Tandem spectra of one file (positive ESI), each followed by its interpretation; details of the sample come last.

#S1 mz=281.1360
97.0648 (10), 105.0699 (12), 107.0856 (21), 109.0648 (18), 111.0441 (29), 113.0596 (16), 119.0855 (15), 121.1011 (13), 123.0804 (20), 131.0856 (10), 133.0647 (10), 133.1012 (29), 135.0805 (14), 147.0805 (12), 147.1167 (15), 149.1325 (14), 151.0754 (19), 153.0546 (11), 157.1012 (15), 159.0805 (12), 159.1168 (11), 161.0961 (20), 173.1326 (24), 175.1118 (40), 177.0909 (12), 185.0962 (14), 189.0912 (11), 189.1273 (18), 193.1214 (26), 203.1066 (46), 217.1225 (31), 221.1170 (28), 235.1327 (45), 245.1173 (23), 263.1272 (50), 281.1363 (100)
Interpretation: Likely formula C13H22O5 ([M+Na]+, ion C13H22NaO5+). Confidence 0.80. RT = 4.2 min.
Peaks: m/z 97.0648 C6H9O+ loss of C7H13NaO4; m/z 105.0699 C8H9+ loss of C5H13NaO5; m/z 107.0856 C8H11+ loss of C5H11NaO5; m/z 109.0648 C7H9O+ loss of C6H13NaO4; m/z 111.0441 C6H7O2+ loss of C7H15NaO3; m/z 113.0596 C6H9O2+ loss of C7H13NaO3; m/z 119.0855 C9H11+ loss of C4H11NaO5; m/z 131.0856 C10H11+ loss of C3H11NaO5; m/z 133.0647 C9H9O+ loss of C4H13NaO4; m/z 133.1012 C10H13+ loss of C3H9NaO5; m/z 135.0805 C9H11O+ loss of C4H11NaO4; m/z 147.0805 C10H11O+ loss of C3H11NaO4; m/z 147.1167 C11H15+ loss of C2H7NaO5; m/z 149.1325 C11H17+ loss of C2H5NaO5; m/z 151.0754 C9H11O2+ loss of C4H11NaO3; m/z 153.0546 C8H9O3+ loss of C5H13NaO2; m/z 157.1012 C12H13+ loss of CH9NaO5; m/z 159.0805 C11H11O+ loss of C2H11NaO4; m/z 159.1168 C12H15+ loss of CH7NaO5; m/z 161.0961 C11H13O+ loss of C2H9NaO4; m/z 175.1118 C12H15O+ loss of CH7NaO4; m/z 177.0909 C11H13O2+ loss of C2H9NaO3; m/z 185.0962 C13H13O+ loss of H9NaO4; m/z 189.0912 C12H13O2+ loss of CH9NaO3; m/z 189.1273 C13H17O+ loss of H5NaO4; m/z 193.1214 C12H17O2+ loss of CH5NaO3; m/z 203.1066 C13H15O2+ loss of H7NaO3; m/z 221.1170 C13H17O3+ loss of H5NaO2; m/z 281.1363 precursor

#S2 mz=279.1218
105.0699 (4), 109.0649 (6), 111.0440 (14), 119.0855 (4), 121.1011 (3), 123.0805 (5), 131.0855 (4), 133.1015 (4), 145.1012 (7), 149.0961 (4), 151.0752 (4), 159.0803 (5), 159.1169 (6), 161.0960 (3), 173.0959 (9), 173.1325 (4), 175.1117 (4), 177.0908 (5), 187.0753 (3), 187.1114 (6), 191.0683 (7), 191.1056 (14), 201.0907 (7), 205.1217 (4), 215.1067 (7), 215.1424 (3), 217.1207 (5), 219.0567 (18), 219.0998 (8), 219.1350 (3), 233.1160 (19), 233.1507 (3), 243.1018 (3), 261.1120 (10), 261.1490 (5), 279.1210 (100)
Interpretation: Ion formula probably C13H20NaO5+. This ion alone may not settle the call. Confidence 0.84. RT = 3.8 min.
Peaks: m/z 105.0699 C8H9+ loss of C5H11NaO5; m/z 109.0649 C7H9O+ loss of C6H11NaO4; m/z 111.0440 C6H7O2+ loss of C7H13NaO3; m/z 119.0855 C9H11+ loss of C4H9NaO5; m/z 131.0855 C10H11+ loss of C3H9NaO5; m/z 133.1015 C10H13+ loss of C3H7NaO5; m/z 145.1012 C11H13+ loss of C2H7NaO5; m/z 149.0961 C10H13O+ loss of C3H7NaO4; m/z 151.0752 C9H11O2+ loss of C4H9NaO3; m/z 159.0803 C11H11O+ loss of C2H9NaO4; m/z 159.1169 C12H15+ loss of CH5NaO5; m/z 161.0960 C11H13O+ loss of C2H7NaO4; m/z 173.0959 C12H13O+ loss of CH7NaO4; m/z 175.1117 C12H15O+ loss of CH5NaO4; m/z 177.0908 C11H13O2+ loss of C2H7NaO3; m/z 187.0753 C12H11O2+ loss of CH9NaO3; m/z 187.1114 C13H15O+ loss of H5NaO4; m/z 191.0683 C9H12NaO3+ loss of C4H8O2; m/z 201.0907 C13H13O2+ loss of H7NaO3; m/z 205.1217 C13H17O2+ loss of H3NaO3; m/z 217.1207 C12H18NaO2+ loss of CH2O3; m/z 219.0998 C11H16NaO3+ loss of C2H4O2; m/z 279.1210 precursor

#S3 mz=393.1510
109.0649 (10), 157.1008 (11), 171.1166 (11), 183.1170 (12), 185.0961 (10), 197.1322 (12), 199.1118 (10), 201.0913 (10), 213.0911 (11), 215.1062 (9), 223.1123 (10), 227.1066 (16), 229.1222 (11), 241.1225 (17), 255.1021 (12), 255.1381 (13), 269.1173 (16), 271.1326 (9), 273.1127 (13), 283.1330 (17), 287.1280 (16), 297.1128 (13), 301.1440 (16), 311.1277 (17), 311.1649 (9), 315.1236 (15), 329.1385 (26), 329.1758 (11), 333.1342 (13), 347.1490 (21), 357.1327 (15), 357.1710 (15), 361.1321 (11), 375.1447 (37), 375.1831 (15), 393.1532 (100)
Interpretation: Probably not a sample metabolite as such: calcium adduct ion, CaC15H31NO6S+. Confidence 0.52. RT = 3.8 min

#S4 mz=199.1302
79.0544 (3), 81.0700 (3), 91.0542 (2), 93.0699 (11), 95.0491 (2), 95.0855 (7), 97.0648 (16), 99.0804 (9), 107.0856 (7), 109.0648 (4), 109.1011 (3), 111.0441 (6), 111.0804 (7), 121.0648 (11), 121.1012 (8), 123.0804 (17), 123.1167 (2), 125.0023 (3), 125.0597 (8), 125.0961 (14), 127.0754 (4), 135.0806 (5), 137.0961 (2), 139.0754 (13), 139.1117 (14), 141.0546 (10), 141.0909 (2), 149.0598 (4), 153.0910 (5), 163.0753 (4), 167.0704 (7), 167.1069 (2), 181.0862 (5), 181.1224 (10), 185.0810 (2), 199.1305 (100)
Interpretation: Ion formula C9H20NaO3+; adduct and structure open. This ion alone may not settle the call. RT = 4.0 min

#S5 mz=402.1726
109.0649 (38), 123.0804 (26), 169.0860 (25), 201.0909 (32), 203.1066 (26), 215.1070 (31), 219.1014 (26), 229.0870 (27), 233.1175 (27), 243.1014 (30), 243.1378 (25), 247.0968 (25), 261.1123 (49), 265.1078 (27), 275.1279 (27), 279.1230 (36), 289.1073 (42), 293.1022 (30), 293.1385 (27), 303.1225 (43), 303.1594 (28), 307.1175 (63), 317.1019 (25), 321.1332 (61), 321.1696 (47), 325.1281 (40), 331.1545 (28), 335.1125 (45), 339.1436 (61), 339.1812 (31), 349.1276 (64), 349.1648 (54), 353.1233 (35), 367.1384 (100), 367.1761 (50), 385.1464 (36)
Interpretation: Precursor loses NH3 to 385.1464. Low-mass fragments fit 109.0649 C7H9O+. Formula: undetermined. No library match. RT = 3.8 min

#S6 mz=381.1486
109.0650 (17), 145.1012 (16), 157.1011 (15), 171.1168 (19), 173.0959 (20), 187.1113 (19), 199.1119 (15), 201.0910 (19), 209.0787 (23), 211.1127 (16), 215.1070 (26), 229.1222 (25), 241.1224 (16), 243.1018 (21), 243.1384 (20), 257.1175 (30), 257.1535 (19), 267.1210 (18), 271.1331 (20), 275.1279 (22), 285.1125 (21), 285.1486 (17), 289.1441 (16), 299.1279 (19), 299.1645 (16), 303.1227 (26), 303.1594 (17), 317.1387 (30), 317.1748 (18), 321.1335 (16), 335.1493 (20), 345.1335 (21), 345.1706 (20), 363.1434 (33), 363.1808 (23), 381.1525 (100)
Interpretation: Probably not a sample metabolite as such: calcium adduct ion, CaC14H31NO6S+. Confidence 0.60. RT = 4.1 min

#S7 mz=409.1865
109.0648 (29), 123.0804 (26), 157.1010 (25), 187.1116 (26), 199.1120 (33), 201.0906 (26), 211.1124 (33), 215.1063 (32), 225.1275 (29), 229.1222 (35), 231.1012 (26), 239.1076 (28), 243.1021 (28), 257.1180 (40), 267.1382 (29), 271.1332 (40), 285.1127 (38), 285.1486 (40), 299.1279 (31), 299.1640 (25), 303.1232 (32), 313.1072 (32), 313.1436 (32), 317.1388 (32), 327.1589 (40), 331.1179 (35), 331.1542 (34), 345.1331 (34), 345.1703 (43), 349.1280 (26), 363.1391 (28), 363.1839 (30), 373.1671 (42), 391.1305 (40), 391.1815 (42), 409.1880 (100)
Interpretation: Likely formula C21H28O8 ([M+H]+, ion C21H29O8+). Confidence 0.88. RT = 4.0 min.
Peaks: m/z 109.0648 C7H9O+; m/z 157.1010 C12H13+; m/z 187.1116 C13H15O+; m/z 199.1120 C14H15O+; m/z 201.0906 C13H13O2+; m/z 211.1124 C15H15O+ loss of C6H14O7; m/z 215.1063 C14H15O2+ loss of C7H14O6; m/z 225.1275 C16H17O+ loss of C5H12O7; m/z 229.1222 C15H17O2+ loss of C6H12O6; m/z 231.1012 C14H15O3+ loss of C7H14O5; m/z 243.1021 C15H15O3+ loss of C6H14O5; m/z 257.1180 C16H17O3+ loss of C5H12O5; m/z 267.1382 C18H19O2+ loss of C3H10O6; m/z 271.1332 C17H19O3+ loss of C4H10O5; m/z 285.1486 C18H21O3+ loss of C3H8O5; m/z 299.1279 C18H19O4+ loss of C3H10O4; m/z 299.1640 C19H23O3+ loss of C2H6O5; m/z 303.1232 C17H19O5+ loss of C4H10O3; m/z 313.1072 C18H17O5+ loss of C3H12O3; m/z 313.1436 C19H21O4+ loss of C2H8O4; m/z 317.1388 C18H21O5+ loss of C3H8O3; m/z 327.1589 C20H23O4+ loss of CH6O4; m/z 331.1179 C18H19O6+ loss of C3H10O2; m/z 331.1542 C19H23O5+ loss of C2H6O3; m/z 345.1331 C19H21O6+ loss of C2H8O2; m/z 345.1703 C20H25O5+ loss of CH2O2 + H2O; m/z 349.1280 C18H21O7+ loss of C3H8O; m/z 409.1880 precursor

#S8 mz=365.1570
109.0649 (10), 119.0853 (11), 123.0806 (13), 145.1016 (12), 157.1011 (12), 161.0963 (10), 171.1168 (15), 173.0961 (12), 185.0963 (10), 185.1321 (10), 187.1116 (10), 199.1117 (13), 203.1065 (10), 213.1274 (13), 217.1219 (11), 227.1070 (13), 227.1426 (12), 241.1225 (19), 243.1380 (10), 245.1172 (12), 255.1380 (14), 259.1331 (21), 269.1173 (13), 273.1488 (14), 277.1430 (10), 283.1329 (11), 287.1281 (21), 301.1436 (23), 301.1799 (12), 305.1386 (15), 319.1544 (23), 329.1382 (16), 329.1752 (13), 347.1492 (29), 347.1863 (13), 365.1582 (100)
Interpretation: Likely formula C19H24O7 ([M+H]+, ion C19H25O7+). Confidence 0.88. RT = 4.2 min.
Peaks: m/z 109.0649 C7H9O+; m/z 119.0853 C9H11+; m/z 145.1016 C11H13+; m/z 157.1011 C12H13+; m/z 161.0963 C11H13O+; m/z 171.1168 C13H15+ loss of C6H10O7; m/z 173.0961 C12H13O+ loss of C7H12O6; m/z 185.0963 C13H13O+ loss of C6H12O6; m/z 185.1321 C14H17+ loss of C5H8O7; m/z 187.1116 C13H15O+ loss of C6H10O6; m/z 199.1117 C14H15O+ loss of C5H10O6; m/z 203.1065 C13H15O2+ loss of C6H10O5; m/z 213.1274 C15H17O+ loss of C4H8O6; m/z 217.1219 C14H17O2+ loss of C5H8O5; m/z 227.1070 C15H15O2+ loss of C4H10O5; m/z 227.1426 C16H19O+ loss of C3H6O6; m/z 241.1225 C16H17O2+ loss of C3H8O5; m/z 243.1380 C16H19O2+ loss of C3H6O5; m/z 245.1172 C15H17O3+ loss of C4H8O4; m/z 255.1380 C17H19O2+ loss of C2H6O5; m/z 259.1331 C16H19O3+ loss of C3H6O4; m/z 269.1173 C17H17O3+ loss of C2H8O4; m/z 273.1488 C17H21O3+ loss of C2H4O4; m/z 277.1430 C16H21O4+ loss of C3H4O3; m/z 283.1329 C18H19O3+ loss of CH6O4; m/z 287.1281 C17H19O4+ loss of C2H6O3; m/z 301.1436 C18H21O4+ loss of CH2O2 + H2O; m/z 305.1386 C17H21O5+ loss of C2H4O2; m/z 319.1544 C18H23O5+ loss of CH2O2; m/z 329.1382 C19H21O5+ loss of 2 H2O; m/z 347.1492 C19H23O6+ loss of H2O; m/z 365.1582 precursor

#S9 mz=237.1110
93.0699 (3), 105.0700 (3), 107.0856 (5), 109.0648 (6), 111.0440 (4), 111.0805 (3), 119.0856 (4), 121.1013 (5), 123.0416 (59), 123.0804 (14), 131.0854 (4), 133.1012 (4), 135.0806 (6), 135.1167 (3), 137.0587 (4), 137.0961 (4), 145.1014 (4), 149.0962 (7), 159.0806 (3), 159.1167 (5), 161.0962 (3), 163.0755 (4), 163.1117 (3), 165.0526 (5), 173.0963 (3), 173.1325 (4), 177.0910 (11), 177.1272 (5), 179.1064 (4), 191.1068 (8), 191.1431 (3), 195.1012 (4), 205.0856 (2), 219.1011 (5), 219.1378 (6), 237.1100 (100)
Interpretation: Likely formula C11H18O4 ([M+Na]+, ion C11H18NaO4+). Confidence 0.80. RT = 4.2 min.
Peaks: m/z 93.0699 C7H9+ loss of C4H9NaO4; m/z 105.0700 C8H9+ loss of C3H9NaO4; m/z 107.0856 C8H11+ loss of C3H7NaO4; m/z 109.0648 C7H9O+ loss of C4H9NaO3; m/z 111.0440 C6H7O2+ loss of C5H11NaO2; m/z 111.0805 C7H11O+ loss of C4H7NaO3; m/z 119.0856 C9H11+ loss of C2H7NaO4; m/z 123.0416 C5H8NaO2+ loss of C6H10O2; m/z 131.0854 C10H11+ loss of CH7NaO4; m/z 133.1012 C10H13+ loss of CH5NaO4; m/z 135.0806 C9H11O+ loss of C2H7NaO3; m/z 135.1167 C10H15+ loss of CH3NaO4; m/z 137.0961 C9H13O+ loss of C2H5NaO3; m/z 145.1014 C11H13+ loss of H5NaO4; m/z 149.0962 C10H13O+ loss of CH5NaO3; m/z 159.0806 C11H11O+ loss of H7NaO3; m/z 161.0962 C11H13O+ loss of H5NaO3; m/z 163.0755 C10H11O2+ loss of CH7NaO2; m/z 163.1117 C11H15O+ loss of H3NaO3; m/z 165.0526 C7H10NaO3+ loss of C4H8O; m/z 177.0910 C11H13O2+ loss of H5NaO2; m/z 179.1064 C11H15O2+ loss of H3NaO2; m/z 195.1012 C11H15O3+ loss of H3NaO; m/z 237.1100 precursor

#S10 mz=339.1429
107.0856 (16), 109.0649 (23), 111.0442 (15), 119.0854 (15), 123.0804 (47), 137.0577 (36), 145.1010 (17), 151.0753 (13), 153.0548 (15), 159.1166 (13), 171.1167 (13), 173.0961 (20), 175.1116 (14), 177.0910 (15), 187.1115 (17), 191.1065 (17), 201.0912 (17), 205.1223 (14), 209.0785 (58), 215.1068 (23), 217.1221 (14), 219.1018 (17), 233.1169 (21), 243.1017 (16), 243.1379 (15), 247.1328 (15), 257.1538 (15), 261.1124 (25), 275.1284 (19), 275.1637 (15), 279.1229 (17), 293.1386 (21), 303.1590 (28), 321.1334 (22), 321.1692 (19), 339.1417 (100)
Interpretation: Precursor loses H2O to 321.1334, CH2O2 to 293.1386, C2H4O2 to 279.1229, C6H10O5 to 177.0910. Low-mass fragments fit 171.1167 C13H15+, 159.1166 C12H15+, 153.0548 C8H9O3+, 145.1010 C11H13+, 119.0854 C9H11+, 111.0442 C6H7O2+, 109.0649 C7H9O+, 107.0856 C8H11+. Tentative formulas, best first: C15H24NaO7+ (score 0.08, explains 76%). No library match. RT = 4.2 min

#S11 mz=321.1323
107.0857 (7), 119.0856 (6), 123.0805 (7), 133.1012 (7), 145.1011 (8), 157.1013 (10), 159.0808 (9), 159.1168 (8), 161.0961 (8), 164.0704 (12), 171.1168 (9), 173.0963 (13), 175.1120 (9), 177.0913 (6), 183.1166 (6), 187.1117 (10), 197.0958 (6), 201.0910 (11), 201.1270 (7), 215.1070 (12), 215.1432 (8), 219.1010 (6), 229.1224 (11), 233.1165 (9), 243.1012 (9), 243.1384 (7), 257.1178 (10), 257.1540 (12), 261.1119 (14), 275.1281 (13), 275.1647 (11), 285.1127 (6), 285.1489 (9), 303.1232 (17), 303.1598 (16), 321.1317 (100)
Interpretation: Likely formula C17H20O6 ([M+H]+, ion C17H21O6+). Confidence 0.86. RT = 4.0 min.
Peaks: m/z 107.0857 C8H11+; m/z 119.0856 C9H11+; m/z 133.1012 C10H13+ loss of C7H8O6; m/z 145.1011 C11H13+ loss of C6H8O6; m/z 157.1013 C12H13+ loss of C5H8O6; m/z 159.0808 C11H11O+ loss of C6H10O5; m/z 159.1168 C12H15+ loss of C5H6O6; m/z 161.0961 C11H13O+ loss of C6H8O5; m/z 171.1168 C13H15+ loss of C4H6O6; m/z 173.0963 C12H13O+ loss of C5H8O5; m/z 175.1120 C12H15O+ loss of C5H6O5; m/z 177.0913 C11H13O2+ loss of C6H8O4; m/z 183.1166 C14H15+ loss of C3H6O6; m/z 187.1117 C13H15O+ loss of C4H6O5; m/z 197.0958 C14H13O+ loss of C3H8O5; m/z 201.0910 C13H13O2+ loss of C4H8O4; m/z 201.1270 C14H17O+ loss of C3H4O5; m/z 215.1070 C14H15O2+ loss of C3H6O4; m/z 215.1432 C15H19O+ loss of C2H2O5; m/z 219.1010 C13H15O3+ loss of C4H6O3; m/z 229.1224 C15H17O2+ loss of C2H4O4; m/z 233.1165 C14H17O3+ loss of C3H4O3; m/z 243.1012 C15H15O3+ loss of C2H6O3; m/z 243.1384 C16H19O2+ loss of CH2O4; m/z 257.1178 C16H17O3+ loss of CH2O2 + H2O; m/z 261.1119 C15H17O4+ loss of C2H4O2; m/z 275.1281 C16H19O4+ loss of CH2O2; m/z 285.1127 C17H17O4+ loss of 2 H2O; m/z 303.1232 C17H19O5+ loss of H2O; m/z 321.1317 precursor

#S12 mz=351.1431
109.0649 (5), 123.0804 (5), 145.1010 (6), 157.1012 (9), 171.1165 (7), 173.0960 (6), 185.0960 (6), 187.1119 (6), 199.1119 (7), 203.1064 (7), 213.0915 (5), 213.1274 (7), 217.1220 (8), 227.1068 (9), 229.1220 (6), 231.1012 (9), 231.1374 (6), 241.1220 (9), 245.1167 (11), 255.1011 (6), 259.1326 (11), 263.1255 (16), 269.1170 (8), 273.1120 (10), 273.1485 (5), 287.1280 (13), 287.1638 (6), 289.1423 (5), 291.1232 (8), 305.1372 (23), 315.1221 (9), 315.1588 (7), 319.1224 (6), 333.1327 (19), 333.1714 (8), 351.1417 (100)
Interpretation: Precursor loses H2O to 333.1327, 2 H2O to 315.1221, CH2O2 to 305.1372, CH2O2 + H2O to 287.1280. Low-mass fragments fit 171.1165 C13H15+, 157.1012 C12H13+, 145.1010 C11H13+, 109.0649 C7H9O+. Formula: undetermined. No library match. RT = 3.8 min

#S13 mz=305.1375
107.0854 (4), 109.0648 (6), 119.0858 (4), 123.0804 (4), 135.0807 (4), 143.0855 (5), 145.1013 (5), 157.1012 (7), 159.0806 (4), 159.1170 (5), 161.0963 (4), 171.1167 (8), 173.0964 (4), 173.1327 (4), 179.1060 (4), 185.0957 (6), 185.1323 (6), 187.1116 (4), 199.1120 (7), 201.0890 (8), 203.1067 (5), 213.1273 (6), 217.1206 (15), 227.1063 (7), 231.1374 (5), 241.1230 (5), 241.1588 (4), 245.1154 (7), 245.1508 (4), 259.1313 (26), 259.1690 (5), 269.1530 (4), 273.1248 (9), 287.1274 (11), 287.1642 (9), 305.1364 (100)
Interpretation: Precursor loses H2O to 287.1274, CH2O2 to 259.1313, C2H4O2 to 245.1154, C6H10O5 to 143.0855. Low-mass fragments fit 173.1327 C13H17+, 171.1167 C13H15+, 159.1170 C12H15+, 157.1012 C12H13+, 145.1013 C11H13+, 143.0855 C11H11+, 135.0807 C9H11O+, 119.0858 C9H11+, 109.0648 C7H9O+, 107.0854 C8H11+. Formula: undetermined. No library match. RT = 4.0 min

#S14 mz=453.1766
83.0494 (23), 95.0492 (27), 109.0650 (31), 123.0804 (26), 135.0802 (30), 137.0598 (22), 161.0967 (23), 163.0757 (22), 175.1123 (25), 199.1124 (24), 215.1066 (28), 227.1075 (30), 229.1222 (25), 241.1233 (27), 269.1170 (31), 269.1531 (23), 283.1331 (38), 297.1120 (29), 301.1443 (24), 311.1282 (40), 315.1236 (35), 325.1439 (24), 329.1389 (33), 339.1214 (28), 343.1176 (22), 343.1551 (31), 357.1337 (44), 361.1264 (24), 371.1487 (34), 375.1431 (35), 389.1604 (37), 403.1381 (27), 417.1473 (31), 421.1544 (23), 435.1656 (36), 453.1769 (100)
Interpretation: Likely formula C22H28O10 ([M+H]+, ion C22H29O10+). Confidence 0.87. RT = 3.9 min.
Peaks: m/z 83.0494 C5H7O+; m/z 95.0492 C6H7O+; m/z 109.0650 C7H9O+; m/z 135.0802 C9H11O+; m/z 137.0598 C8H9O2+; m/z 161.0967 C11H13O+; m/z 163.0757 C10H11O2+; m/z 175.1123 C12H15O+; m/z 199.1124 C14H15O+; m/z 215.1066 C14H15O2+; m/z 227.1075 C15H15O2+; m/z 229.1222 C15H17O2+; m/z 241.1233 C16H17O2+; m/z 269.1170 C17H17O3+ loss of C5H12O7; m/z 269.1531 C18H21O2+ loss of C4H8O8; m/z 283.1331 C18H19O3+ loss of C4H10O7; m/z 301.1443 C18H21O4+ loss of C4H8O6; m/z 311.1282 C19H19O4+ loss of C3H10O6; m/z 315.1236 C18H19O5+ loss of C4H10O5; m/z 325.1439 C20H21O4+ loss of C2H8O6; m/z 329.1389 C19H21O5+ loss of C3H8O5; m/z 339.1214 C20H19O5+ loss of C2H10O5; m/z 343.1176 C19H19O6+ loss of C3H10O4; m/z 343.1551 C20H23O5+ loss of C2H6O5; m/z 357.1337 C20H21O6+ loss of C2H8O4; m/z 371.1487 C21H23O6+ loss of CH6O4; m/z 375.1431 C20H23O7+ loss of C2H6O3; m/z 389.1604 C21H25O7+ loss of CH2O2 + H2O; m/z 403.1381 C21H23O8+ loss of CH6O2; m/z 435.1656 C22H27O9+ loss of H2O; m/z 453.1769 precursor

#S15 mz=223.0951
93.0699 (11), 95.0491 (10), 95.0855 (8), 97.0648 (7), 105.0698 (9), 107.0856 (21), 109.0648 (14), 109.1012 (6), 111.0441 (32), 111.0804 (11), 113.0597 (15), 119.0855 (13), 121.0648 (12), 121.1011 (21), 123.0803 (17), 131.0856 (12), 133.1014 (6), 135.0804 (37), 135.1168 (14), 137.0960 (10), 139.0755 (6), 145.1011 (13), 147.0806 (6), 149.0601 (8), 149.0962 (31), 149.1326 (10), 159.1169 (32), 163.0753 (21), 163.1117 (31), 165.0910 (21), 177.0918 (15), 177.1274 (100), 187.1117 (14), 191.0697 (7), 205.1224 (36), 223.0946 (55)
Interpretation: Ion formula probably C10H16NaO4+. Confidence 0.76. RT = 4.1 min.
Peaks: m/z 93.0699 C7H9+ loss of C3H7NaO4; m/z 95.0491 C6H7O+ loss of C4H9NaO3; m/z 95.0855 C7H11+ loss of C3H5NaO4; m/z 97.0648 C6H9O+ loss of C4H7NaO3; m/z 105.0698 C8H9+ loss of C2H7NaO4; m/z 107.0856 C8H11+ loss of C2H5NaO4; m/z 109.0648 C7H9O+ loss of C3H7NaO3; m/z 109.1012 C8H13+ loss of C2H3NaO4; m/z 111.0441 C6H7O2+ loss of C4H9NaO2; m/z 111.0804 C7H11O+ loss of C3H5NaO3; m/z 113.0597 C6H9O2+ loss of C4H7NaO2; m/z 119.0855 C9H11+ loss of CH5NaO4; m/z 121.0648 C8H9O+ loss of C2H7NaO3; m/z 131.0856 C10H11+ loss of H5NaO4; m/z 135.0804 C9H11O+ loss of CH5NaO3; m/z 137.0960 C9H13O+ loss of CH3NaO3; m/z 139.0755 C8H11O2+ loss of C2H5NaO2; m/z 147.0806 C10H11O+ loss of H5NaO3; m/z 149.0601 C9H9O2+ loss of CH7NaO2; m/z 149.0962 C10H13O+ loss of H3NaO3; m/z 163.0753 C10H11O2+ loss of H5NaO2; m/z 165.0910 C10H13O2+ loss of H3NaO2; m/z 223.0946 precursor

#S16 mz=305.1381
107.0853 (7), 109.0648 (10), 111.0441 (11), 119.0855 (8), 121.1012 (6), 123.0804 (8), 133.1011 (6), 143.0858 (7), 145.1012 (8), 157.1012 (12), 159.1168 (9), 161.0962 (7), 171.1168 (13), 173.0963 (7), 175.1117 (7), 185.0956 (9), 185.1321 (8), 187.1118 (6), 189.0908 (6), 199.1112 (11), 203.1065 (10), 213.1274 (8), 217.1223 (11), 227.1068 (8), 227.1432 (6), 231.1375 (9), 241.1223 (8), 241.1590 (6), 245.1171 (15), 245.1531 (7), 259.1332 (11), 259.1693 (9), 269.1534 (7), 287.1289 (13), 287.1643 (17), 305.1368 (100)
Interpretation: Ion formula C17H21O5+; adduct and structure open. Confidence 1.00. RT = 4.4 min.
Peaks: m/z 107.0853 C8H11+ loss of C9H10O5; m/z 109.0648 C7H9O+ loss of C10H12O4; m/z 111.0441 C6H7O2+ loss of C11H14O3; m/z 119.0855 C9H11+ loss of C8H10O5; m/z 133.1011 C10H13+ loss of C7H8O5; m/z 143.0858 C11H11+ loss of C6H10O5; m/z 145.1012 C11H13+ loss of C6H8O5; m/z 157.1012 C12H13+ loss of C5H8O5; m/z 159.1168 C12H15+ loss of C5H6O5; m/z 161.0962 C11H13O+ loss of C6H8O4; m/z 171.1168 C13H15+ loss of C4H6O5; m/z 173.0963 C12H13O+ loss of C5H8O4; m/z 175.1117 C12H15O+ loss of C5H6O4; m/z 185.0956 C13H13O+ loss of C4H8O4; m/z 185.1321 C14H17+ loss of C3H4O5; m/z 187.1118 C13H15O+ loss of C4H6O4; m/z 189.0908 C12H13O2+ loss of C5H8O3; m/z 199.1112 C14H15O+ loss of C3H6O4; m/z 203.1065 C13H15O2+ loss of C4H6O3; m/z 213.1274 C15H17O+ loss of C2H4O4; m/z 217.1223 C14H17O2+ loss of C3H4O3; m/z 227.1068 C15H15O2+ loss of C2H6O3; m/z 227.1432 C16H19O+ loss of CH2O4; m/z 231.1375 C15H19O2+ loss of C2H2O3; m/z 241.1223 C16H17O2+ loss of CH2O2 + H2O; m/z 245.1171 C15H17O3+ loss of C2H4O2; m/z 259.1332 C16H19O3+ loss of CH2O2; m/z 287.1289 C17H19O4+ loss of H2O; m/z 305.1368 precursor

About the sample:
Source given for the study: environmental samples
Instrument: Q Exactive
Method: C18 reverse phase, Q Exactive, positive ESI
Extract: solid phase extraction (PPL), methanol
Material: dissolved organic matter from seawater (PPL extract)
Dataset: Lab ETNP 2017 and 2018
Tags: DOM, marine metabolomes
